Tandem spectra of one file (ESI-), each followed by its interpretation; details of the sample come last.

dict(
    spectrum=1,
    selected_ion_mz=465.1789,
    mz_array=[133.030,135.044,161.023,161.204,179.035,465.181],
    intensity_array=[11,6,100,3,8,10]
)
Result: Likely formula C23H30O10 ([M-H]-, ion C23H29O10-). Likely class: Cinnamic acids and derivatives. Estimated probability 0.82. Elutes at 252 s. CE 30.
Peaks:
  m/z 133.030 C8H5O2-
  m/z 161.023 C9H5O3-
  m/z 179.035 C9H7O4-
  m/z 465.181 C23H29O10- precursor

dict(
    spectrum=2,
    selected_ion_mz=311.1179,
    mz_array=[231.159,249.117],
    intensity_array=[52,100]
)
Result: Likely formula C12H24O7S ([M-H]-, ion C12H23O7S-). A better scan would help confirm this. Estimated probability 0.80. Elutes at 252 s. CE 30.
Ranked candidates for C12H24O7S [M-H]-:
  10% CC(CCCCCCCC(O)CC(=O)O)OS(=O)(=O)O (in silico)
  90% something else
Peaks:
  m/z 231.159 C12H23O4-
  m/z 249.117 C11H21O4S-

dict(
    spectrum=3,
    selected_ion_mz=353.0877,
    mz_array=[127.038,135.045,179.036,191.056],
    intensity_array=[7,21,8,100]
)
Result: Likely Chlorogenic Acid, O=C(C=Cc1ccc(O)c(O)c1)OC1CC(O)(C(=O)O)CC(O)C1O (C16H18O9, [M-H]-). Likely class: Cinnamic acids and derivatives. Estimated probability 0.85. Elutes at 264 s. CE 30.
Ranked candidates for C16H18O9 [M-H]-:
  85% Chlorogenic Acid, O=C(C=Cc1ccc(O)c(O)c1)OC1CC(O)(C(=O)O)CC(O)C1O
  4% Cryptochlorogenic acid, O=C(C=Cc1ccc(O)c(O)c1)OC1C(O)CC(O)(C(=O)O)CC1O
  11% something else
Peaks:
  m/z 135.045 C8H7O2-
  m/z 191.056 C7H11O6- quinate

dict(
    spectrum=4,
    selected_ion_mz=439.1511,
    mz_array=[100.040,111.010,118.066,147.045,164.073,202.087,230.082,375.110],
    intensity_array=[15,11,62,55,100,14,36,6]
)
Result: Tentative composition C23H23N2O7-. Estimated probability 0.69. Elutes at 258 s. CE 30.
Ranked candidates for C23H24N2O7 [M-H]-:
  7% bis[(2S)-2-amino-3-phenylpropanoyl] 2-oxopentanedioate, NC(Cc1ccccc1)C(=O)OC(=O)CCC(=O)C(=O)OC(=O)C(N)Cc1ccccc1
  4% CCOc1cccc(C2NC(C)(C(=O)O)C3C(=O)N(c4ccccc4OC)C(=O)C23)c1O
  89% something else
Peaks:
  m/z 100.040 C4H6NO2-
  m/z 118.066 C8H8N-
  m/z 147.045 C9H7O2-
  m/z 164.073 C9H10NO2-
  m/z 202.087 C12H12NO2-
  m/z 230.082 C13H12NO3-

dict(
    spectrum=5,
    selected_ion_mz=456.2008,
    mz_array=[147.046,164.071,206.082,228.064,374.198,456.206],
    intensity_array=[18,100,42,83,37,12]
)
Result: Likely formula C23H33NO7 ([M+Na-2H]-, ion C23H31NNaO7-). Likely class: Carboxylic acids and derivatives. This ion alone may not settle the call. Estimated probability 0.72. Elutes at 262 s. CE 30.
Peaks:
  m/z 147.046 C9H7O2-
  m/z 164.071 C9H10NO2-
  m/z 206.082 C11H12NO3-
  m/z 228.064 C11H11NNaO3-
  m/z 374.198 C21H28NO5-

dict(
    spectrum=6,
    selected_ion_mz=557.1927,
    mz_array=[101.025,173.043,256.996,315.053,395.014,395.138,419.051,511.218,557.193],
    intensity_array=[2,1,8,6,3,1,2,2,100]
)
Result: Neutral losses: C6H10O5 to 395.138. Small ions: 101.025 C4H5O3-. No formula scored well. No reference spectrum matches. Elutes at 250 s. CE 30.

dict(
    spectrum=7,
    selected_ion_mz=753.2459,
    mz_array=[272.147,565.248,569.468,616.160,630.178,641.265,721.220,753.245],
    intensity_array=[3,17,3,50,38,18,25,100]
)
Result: Neutral losses: CH4O to 721.220. Formula candidates: C25H46N4O20P- (94% of fragment height). The first would be C25H47N4O20P as [M-H]-. Under C25H46N4O20P-: assigned ions: 721.220 C24H42N4O19P-, 272.147 C8H22N3O7-. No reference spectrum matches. Elutes at 255 s. CE 30.

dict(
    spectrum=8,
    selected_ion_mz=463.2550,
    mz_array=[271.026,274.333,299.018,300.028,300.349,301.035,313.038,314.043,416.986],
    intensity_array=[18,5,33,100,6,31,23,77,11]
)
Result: Tentative composition C22H39O10-. A better scan would help confirm this. Some main peaks are unassigned, so the spectrum may be mixed. Elutes at 251 s. CE 30.

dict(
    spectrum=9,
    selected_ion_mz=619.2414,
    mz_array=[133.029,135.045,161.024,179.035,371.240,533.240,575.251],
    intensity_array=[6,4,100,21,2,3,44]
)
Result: Tentative composition C31H39O13-. Estimated probability 0.60. The spectrum may be mixed. Elutes at 253 s. CE 30.
Peaks:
  m/z 133.029 C8H5O2-
  m/z 135.045 C8H7O2-
  m/z 161.024 C9H5O3-
  m/z 179.035 C9H7O4-
  m/z 575.251 C30H39O11-

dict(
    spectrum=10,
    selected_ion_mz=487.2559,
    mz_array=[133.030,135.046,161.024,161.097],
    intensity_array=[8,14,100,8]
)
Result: Tentative composition C24H39O10-. Estimated probability 0.60. Elutes at 256 s. CE 30.
Peaks:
  m/z 133.030 C8H5O2-
  m/z 135.046 C8H7O2-
  m/z 161.024 C9H5O3-
  m/z 161.097 C11H13O-

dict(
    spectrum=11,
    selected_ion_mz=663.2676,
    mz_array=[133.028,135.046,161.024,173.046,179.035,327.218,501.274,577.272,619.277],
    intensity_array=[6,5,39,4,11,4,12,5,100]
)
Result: Tentative composition C33H43O14-. Estimated probability 0.80. Elutes at 261 s. CE 30.
Peaks:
  m/z 161.024 C9H5O3-
  m/z 179.035 C9H7O4-
  m/z 327.218 C18H31O5-
  m/z 619.277 C32H43O12-

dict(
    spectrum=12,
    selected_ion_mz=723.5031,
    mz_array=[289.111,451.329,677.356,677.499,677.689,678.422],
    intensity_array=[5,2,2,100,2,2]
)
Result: No formula scored well. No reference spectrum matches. Elutes at 249 s. CE 30.

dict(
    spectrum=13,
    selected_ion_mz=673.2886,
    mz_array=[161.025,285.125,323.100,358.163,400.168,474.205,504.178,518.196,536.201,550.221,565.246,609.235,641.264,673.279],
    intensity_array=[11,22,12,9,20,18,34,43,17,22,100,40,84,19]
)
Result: Likely formula C36H42N4O9 ([M-H]-, ion C36H41N4O9-). Likely class: Tetrapyrroles and derivatives. Estimated probability 0.88. Elutes at 260 s. CE 30.
Peaks:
  m/z 161.025 C9H5O3-
  m/z 285.125 C16H17N2O3-
  m/z 323.100 C13H15N4O6-
  m/z 358.163 C15H24N3O7-
  m/z 504.178 C27H26N3O7-
  m/z 518.196 C33H28NO5-
  m/z 536.201 C28H30N3O8-
  m/z 609.235 C34H33N4O7-
  m/z 641.264 C35H37N4O8-

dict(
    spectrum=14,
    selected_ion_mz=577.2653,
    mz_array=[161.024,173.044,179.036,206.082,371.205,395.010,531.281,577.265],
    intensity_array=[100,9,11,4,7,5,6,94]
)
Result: Likely formula C30H42O11 ([M-H]-, ion C30H41O11-). A better scan would help confirm this. Estimated probability 0.90. Elutes at 253 s. CE 30.
Peaks:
  m/z 161.024 C9H5O3-
  m/z 577.265 C30H41O11- precursor

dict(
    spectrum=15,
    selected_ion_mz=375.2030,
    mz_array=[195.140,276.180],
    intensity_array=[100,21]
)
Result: Ion formula C18H31O8-; adduct and structure open. A better scan would help confirm this. Estimated probability 0.94. Elutes at 259 s. CE 30.
Ranked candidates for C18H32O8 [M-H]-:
  30% O=C(O)CCCCCCCC=CCCOC1OC(CO)C(O)C(O)C1O
  5% CCCCCC(CCC1CCC(=O)O1)OC1OC(CO)C(O)C(O)C1O
  65% something else
Peaks:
  m/z 195.140 C12H19O2-

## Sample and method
Organism: Ipomoea batatas
Mass spectrometer: Shimadzu LCMS-9030
Sample: material: leaves; strain: Blesbok; method: reversed-phase C18, negative mode, Shimadzu LCMS-9030 qTOF; extract: 80% methanol; sample source: leaves Biological Replication; chromatography: Reversed phase; Shim pack Velox C18 (100 x 2.1 mm, 2.7 um)
Title: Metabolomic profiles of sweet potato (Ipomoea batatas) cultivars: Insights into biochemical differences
